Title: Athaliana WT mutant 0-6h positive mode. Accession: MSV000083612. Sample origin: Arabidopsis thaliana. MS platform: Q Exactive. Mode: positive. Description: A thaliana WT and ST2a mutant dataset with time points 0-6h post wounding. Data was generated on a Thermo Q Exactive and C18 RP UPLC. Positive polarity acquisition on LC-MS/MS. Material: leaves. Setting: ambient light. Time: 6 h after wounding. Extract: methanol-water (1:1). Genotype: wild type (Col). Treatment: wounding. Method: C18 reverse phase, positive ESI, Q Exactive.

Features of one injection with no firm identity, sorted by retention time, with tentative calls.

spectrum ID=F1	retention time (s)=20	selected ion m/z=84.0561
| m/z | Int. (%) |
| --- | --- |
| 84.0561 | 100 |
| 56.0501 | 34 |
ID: C3H6N3+; most likely C3H5N3 as [M+H]+. No structure assigned.

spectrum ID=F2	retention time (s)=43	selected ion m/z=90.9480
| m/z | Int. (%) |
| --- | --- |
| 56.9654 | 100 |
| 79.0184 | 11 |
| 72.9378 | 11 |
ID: Mass differences fit H2O to 72.9378.

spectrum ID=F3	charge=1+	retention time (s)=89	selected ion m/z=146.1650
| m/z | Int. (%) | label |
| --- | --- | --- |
| 72.0814 | 100 | C4H10N+ from *CCCCN |
| 55.0549 | 40 | C4H7+ |
| 61.0113 | 23 |  |
| 87.0268 | 17 |  |
| 112.1124 | 17 |  |
| 82.0657 | 16 |  |
| 65.0062 | 14 |  |
| 84.0813 | 12 |  |
| 101.0423 | 10 |  |
| 98.0604 | 9 |  |
| 146.1650 | 6 | C7H20N3+ precursor |
| 129.1385 | 5 | C7H17N2+ |
| 58.0658 | 5 | C3H8N+ |
| 75.0269 | 4 |  |
ID: [M+H]+ of C7H19N3, probably spermidine, NCCCCNCCCN. Likely class: Organonitrogen compounds. Estimated probability 0.74.
Possible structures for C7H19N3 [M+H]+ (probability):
  spermidine, NCCCCNCCCN (74%)
  none of these (26%)

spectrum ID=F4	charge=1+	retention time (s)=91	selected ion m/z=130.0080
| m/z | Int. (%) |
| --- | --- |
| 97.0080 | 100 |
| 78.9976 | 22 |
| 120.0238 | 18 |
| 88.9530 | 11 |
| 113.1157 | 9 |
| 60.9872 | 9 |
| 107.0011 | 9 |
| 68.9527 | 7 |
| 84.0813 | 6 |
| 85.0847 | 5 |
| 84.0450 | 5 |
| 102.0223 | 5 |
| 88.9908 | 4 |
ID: No confident match or formula.

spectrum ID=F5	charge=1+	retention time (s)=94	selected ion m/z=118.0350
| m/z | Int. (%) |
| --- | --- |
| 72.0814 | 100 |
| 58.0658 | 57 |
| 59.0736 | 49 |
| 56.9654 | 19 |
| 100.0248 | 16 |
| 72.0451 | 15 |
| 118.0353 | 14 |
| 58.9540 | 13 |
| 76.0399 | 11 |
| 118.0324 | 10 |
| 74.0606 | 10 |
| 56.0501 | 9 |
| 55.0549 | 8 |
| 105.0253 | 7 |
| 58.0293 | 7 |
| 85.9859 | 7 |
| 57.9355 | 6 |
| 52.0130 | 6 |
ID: Mass differences fit H2O to 100.0248.

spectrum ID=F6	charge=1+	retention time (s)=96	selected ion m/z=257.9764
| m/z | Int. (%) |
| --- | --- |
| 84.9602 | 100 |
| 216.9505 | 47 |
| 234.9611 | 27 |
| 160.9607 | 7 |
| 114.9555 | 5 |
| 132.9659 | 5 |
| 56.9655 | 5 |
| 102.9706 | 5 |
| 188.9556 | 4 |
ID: Reads as inorganic or metal-containing ion. Estimated probability 0.80.

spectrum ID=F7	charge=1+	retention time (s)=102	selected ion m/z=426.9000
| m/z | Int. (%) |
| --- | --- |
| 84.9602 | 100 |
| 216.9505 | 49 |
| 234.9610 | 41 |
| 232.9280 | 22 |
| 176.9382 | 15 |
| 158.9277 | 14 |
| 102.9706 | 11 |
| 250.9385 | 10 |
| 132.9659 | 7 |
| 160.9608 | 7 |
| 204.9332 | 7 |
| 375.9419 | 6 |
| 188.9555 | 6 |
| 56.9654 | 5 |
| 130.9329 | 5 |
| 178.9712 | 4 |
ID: Reads as inorganic or metal-containing ion. Estimated probability 0.80.

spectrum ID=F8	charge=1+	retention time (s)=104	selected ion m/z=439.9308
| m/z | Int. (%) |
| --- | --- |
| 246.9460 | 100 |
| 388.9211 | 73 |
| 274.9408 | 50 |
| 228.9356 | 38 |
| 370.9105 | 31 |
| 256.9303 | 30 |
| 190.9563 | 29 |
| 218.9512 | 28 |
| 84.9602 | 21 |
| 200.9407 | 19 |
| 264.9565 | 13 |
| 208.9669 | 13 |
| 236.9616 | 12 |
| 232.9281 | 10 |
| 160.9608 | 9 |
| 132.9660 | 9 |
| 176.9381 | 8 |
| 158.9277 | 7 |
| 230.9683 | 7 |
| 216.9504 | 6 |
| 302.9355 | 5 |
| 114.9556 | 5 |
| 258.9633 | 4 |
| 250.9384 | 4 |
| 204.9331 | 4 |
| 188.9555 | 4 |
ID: Reads as inorganic or metal-containing ion. Estimated probability 0.80.

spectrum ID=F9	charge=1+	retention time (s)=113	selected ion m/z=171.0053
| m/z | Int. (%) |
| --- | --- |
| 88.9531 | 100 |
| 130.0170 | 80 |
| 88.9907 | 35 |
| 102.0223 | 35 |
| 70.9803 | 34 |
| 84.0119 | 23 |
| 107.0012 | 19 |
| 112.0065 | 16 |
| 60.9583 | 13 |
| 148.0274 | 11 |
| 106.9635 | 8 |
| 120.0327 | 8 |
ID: Probably not a sample metabolite as such: calcium adduct ion, CaC2H8N2O3Na+. Estimated probability 0.55.

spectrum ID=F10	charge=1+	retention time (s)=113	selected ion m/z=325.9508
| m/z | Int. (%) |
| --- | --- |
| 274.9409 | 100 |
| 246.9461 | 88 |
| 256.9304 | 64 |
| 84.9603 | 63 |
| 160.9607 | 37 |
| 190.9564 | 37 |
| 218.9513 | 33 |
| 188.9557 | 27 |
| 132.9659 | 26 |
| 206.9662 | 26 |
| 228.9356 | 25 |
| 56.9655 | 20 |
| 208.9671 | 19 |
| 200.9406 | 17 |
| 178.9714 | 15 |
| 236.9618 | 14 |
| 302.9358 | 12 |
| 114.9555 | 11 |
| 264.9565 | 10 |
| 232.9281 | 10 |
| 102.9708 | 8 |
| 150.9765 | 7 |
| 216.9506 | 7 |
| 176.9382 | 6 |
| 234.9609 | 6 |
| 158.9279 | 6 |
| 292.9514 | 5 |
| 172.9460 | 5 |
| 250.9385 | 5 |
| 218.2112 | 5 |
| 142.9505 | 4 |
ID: Reads as inorganic or metal-containing ion. Estimated probability 0.80.

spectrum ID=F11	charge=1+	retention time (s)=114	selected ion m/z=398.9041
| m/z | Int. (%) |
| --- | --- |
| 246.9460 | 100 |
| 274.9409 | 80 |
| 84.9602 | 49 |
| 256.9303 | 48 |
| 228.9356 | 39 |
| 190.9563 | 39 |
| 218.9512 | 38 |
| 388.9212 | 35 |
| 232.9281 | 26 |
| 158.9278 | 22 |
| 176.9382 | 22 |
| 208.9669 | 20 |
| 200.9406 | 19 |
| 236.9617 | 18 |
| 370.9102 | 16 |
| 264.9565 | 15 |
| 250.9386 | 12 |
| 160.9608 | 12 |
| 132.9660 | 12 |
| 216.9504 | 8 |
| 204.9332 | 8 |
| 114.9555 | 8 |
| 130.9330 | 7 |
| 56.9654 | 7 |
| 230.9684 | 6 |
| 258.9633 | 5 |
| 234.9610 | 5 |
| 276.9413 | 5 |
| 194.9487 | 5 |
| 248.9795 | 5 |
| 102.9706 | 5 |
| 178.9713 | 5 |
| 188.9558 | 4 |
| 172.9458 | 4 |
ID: Reads as inorganic or metal-containing ion. Estimated probability 0.80.

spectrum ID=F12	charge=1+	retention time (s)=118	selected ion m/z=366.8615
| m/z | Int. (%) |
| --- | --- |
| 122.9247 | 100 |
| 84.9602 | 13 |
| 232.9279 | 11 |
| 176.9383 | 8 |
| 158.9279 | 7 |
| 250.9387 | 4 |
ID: Reads as inorganic or metal-containing ion. Estimated probability 0.80.

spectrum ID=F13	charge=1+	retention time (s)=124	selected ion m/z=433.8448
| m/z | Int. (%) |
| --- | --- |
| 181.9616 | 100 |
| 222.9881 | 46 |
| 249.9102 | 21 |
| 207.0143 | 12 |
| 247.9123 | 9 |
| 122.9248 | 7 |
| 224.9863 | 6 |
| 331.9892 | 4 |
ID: Reads as inorganic or metal-containing ion. Estimated probability 0.80.

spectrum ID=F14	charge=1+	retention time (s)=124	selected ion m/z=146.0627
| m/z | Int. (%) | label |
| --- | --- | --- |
| 72.0814 | 100 | C4H10N+ |
| 55.0549 | 38 | C4H7+ |
| 61.0113 | 21 | C2H5S+ |
| 112.1123 | 17 |  |
| 65.0062 | 15 | CH5OS+ |
| 146.0633 | 14 | C6H12NOS+ precursor |
| 82.0657 | 13 | C5H8N+ |
| 87.0268 | 13 | C4H7S+ |
| 84.0813 | 12 | C5H10N+ |
| 101.0423 | 10 | C5H9S+ |
| 98.0604 | 8 | C5H8NO+ |
| 129.1388 | 7 |  |
| 58.0658 | 7 | C3H8N+ |
ID: Tentatively 5-methylsulfinylpentyl nitrile, C[S+]([O-])CCCCC#N (C6H11NOS, [M+H]+). Likely class: Sulfoxides. Estimated probability 0.52.
Possible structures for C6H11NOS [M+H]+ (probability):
  5-methylsulfinylpentyl nitrile, C[S+]([O-])CCCCC#N (52%)
  none of these (48%)

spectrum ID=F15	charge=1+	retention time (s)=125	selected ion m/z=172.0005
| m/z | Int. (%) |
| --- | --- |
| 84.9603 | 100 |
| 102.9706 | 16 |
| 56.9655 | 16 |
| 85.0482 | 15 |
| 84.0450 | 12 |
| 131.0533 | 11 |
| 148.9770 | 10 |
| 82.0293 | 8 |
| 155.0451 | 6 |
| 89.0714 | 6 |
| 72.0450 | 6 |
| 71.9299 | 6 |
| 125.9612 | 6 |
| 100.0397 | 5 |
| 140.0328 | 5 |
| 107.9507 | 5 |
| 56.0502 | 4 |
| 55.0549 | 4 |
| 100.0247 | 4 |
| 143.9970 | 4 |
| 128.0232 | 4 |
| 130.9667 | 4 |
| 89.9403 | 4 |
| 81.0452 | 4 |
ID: Ion formula probably C4H7KNO4+. Another ion of the same compound would help confirm this. Much of the strong signal is not assigned to this ion.

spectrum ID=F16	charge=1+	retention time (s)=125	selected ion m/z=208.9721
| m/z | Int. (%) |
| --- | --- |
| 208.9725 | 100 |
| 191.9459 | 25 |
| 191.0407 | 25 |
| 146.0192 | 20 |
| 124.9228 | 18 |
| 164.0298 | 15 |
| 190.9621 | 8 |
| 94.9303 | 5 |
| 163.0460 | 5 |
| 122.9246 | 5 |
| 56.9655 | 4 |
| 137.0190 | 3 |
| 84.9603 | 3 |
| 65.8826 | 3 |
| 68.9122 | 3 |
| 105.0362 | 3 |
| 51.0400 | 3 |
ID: Mass differences fit NH3 to 191.9459, H2O to 190.9621.
